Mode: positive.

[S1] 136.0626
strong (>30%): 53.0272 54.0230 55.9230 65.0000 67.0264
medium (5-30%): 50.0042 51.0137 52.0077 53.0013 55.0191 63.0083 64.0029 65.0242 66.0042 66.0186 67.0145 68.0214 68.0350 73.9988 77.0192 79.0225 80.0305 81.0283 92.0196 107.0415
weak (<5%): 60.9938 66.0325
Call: Tentative composition C5H6N5+. This scan alone may not settle the call. Some main peaks are unassigned, so the spectrum may be mixed. Eluted at 48 s.

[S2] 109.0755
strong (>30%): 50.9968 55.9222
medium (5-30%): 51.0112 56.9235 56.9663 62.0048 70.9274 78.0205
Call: Tentative composition C6H9N2+. Some main peaks are unassigned, so the spectrum may be mixed. Eluted at 48 s.

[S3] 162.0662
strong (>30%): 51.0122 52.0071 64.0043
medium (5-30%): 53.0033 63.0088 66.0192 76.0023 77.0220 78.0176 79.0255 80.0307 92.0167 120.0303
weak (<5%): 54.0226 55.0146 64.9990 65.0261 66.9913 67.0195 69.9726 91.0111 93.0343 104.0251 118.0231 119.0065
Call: Tentative composition C8H8N3O+. This scan alone may not settle the call. Eluted at 49 s.

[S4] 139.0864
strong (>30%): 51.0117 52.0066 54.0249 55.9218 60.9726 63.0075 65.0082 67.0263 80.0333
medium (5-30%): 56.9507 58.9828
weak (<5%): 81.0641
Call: The ion is C7H11N2O+. This scan alone may not settle the call. Some main peaks are unassigned, so the spectrum may be mixed. Eluted at 49 s.

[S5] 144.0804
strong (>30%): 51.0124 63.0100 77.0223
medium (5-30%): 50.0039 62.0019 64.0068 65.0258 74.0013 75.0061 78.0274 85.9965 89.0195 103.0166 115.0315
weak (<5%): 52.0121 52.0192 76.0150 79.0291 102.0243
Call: The ion is C10H10N+. This scan alone may not settle the call. Some main peaks are unassigned, so the spectrum may be mixed. Eluted at 50 s.

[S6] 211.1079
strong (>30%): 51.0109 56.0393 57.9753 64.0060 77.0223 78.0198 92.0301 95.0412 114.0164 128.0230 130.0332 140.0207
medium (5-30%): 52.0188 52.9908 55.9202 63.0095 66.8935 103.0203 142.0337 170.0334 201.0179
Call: Tentative composition C10H15N2O3+. This scan alone may not settle the call. Eluted at 52 s.

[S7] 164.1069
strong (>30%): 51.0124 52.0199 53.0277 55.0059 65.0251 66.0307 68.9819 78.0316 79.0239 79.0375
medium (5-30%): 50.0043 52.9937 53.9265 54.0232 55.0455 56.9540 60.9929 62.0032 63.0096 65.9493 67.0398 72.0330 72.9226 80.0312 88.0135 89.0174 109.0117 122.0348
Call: Tentative composition C10H14NO+. This scan alone may not settle the call. Some main peaks are unassigned, so the spectrum may be mixed. Eluted at 53 s.

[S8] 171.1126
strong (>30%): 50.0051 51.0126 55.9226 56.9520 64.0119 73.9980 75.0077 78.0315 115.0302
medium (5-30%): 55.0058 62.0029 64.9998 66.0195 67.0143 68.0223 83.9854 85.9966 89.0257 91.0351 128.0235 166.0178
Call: Tentative composition C8H15N2O2+. Some main peaks are unassigned, so the spectrum may be mixed. Eluted at 54 s.

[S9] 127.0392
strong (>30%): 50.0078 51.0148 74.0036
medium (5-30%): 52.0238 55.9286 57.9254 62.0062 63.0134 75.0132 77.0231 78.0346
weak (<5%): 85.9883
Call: Tentative composition C6H7O3+. Some main peaks are unassigned, so the spectrum may be mixed. Eluted at 54 s.

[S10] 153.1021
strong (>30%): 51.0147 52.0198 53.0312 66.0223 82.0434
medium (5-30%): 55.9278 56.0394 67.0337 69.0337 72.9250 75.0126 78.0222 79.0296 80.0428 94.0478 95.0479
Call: Tentative composition C8H13N2O+. Another ion of the same compound would help confirm this. Some main peaks are unassigned, so the spectrum may be mixed. Eluted at 54 s.

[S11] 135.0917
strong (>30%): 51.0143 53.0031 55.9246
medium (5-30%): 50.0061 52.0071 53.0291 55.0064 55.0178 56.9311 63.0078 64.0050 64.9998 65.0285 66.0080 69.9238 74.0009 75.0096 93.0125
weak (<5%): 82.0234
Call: Tentative composition C8H11N2+. This scan alone may not settle the call. Some main peaks are unassigned, so the spectrum may be mixed. Eluted at 55 s.

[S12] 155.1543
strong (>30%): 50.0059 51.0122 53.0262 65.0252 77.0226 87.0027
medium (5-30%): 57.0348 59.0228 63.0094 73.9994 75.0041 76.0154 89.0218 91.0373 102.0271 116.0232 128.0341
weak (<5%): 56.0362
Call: Tentative composition C9H19N2+. This scan alone may not settle the call. Some main peaks are unassigned, so the spectrum may be mixed. Eluted at 56 s.

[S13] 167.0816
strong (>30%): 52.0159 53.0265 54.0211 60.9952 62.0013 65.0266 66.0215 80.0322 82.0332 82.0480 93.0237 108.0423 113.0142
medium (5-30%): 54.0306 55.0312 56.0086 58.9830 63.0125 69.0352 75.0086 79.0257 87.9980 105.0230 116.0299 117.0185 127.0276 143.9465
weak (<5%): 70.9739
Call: Candidate ion formulas, none certain: C8H11N2O2+ (33% of fragment height). Eluted at 57 s.

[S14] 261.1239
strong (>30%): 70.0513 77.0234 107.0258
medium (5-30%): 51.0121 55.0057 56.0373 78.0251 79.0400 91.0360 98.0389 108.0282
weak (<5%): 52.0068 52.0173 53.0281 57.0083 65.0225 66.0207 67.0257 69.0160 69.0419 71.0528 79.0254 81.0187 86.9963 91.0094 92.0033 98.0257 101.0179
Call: Tentatively cyclo(tyrosyl-prolyl), O=C1NC(Cc2ccc(O)cc2)C(=O)N2CCCC12 or a related isomer (C14H16N2O3, [M+H]+). This scan alone may not settle the call. (p = 0.67). Eluted at 57 s.
Possible structures for C14H16N2O3 [M+H]+ (probability): 0.67 cyclo(tyrosyl-prolyl), O=C1NC(Cc2ccc(O)cc2)C(=O)N2CCCC12 | 0.33 none of these

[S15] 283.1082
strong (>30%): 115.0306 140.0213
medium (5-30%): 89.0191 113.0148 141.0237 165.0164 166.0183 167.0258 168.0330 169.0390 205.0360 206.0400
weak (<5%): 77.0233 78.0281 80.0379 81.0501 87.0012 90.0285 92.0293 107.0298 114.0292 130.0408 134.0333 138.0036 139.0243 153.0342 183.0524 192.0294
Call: Ion C16H15N2O3+, likely [M+H]+ of C16H14N2O3; structure open. Class: Harmala alkaloids. This scan alone may not settle the call. (p = 0.89). Eluted at 58 s.

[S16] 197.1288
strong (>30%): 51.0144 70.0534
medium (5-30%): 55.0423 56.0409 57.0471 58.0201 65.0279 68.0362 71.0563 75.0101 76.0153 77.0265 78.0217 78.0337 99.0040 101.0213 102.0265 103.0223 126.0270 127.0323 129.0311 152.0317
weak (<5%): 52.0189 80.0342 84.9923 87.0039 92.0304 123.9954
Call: Tentative composition C10H17N2O2+. This scan alone may not settle the call. (p = 0.84). Eluted at 61 s.
Possible structures for C10H16N2O2 [M+H]+ (probability): 0.12 2-(pyrrolidine-1-carbonyl)pyrrolidine-1-carbaldehyde, O=CN1CCCC1C(=O)N1CCCC1 | 0.88 none of these

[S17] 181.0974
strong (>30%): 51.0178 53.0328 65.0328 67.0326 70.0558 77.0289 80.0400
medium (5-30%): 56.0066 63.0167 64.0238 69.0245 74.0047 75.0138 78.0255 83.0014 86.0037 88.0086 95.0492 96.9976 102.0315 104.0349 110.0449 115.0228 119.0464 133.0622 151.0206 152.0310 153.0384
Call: Tentative composition C9H13N2O2+. This scan alone may not settle the call. Some main peaks are unassigned, so the spectrum may be mixed. Eluted at 62 s.

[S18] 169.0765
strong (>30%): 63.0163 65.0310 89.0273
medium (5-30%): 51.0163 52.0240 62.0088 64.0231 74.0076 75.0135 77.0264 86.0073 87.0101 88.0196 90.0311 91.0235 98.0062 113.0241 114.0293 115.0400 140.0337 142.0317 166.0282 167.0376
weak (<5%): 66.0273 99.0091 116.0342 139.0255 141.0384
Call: The ion is C11H9N2+. This scan alone may not settle the call. Some main peaks are unassigned, so the spectrum may be mixed. Eluted at 62 s.

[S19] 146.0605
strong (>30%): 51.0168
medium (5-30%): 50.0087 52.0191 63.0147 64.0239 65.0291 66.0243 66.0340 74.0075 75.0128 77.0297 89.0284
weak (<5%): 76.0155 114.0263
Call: The ion is C9H8NO+. Some main peaks are unassigned, so the spectrum may be mixed. Eluted at 63 s.

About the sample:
Species: Antarctic bacteria
MS platform: Agilent QTOF
Study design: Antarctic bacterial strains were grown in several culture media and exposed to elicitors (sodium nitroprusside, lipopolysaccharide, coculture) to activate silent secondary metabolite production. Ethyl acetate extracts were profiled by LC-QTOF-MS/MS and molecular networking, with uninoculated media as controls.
Medium: YES
Study: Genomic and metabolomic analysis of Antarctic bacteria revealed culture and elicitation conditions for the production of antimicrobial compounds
Keywords: Metabolome, Antarctic, Bacteria
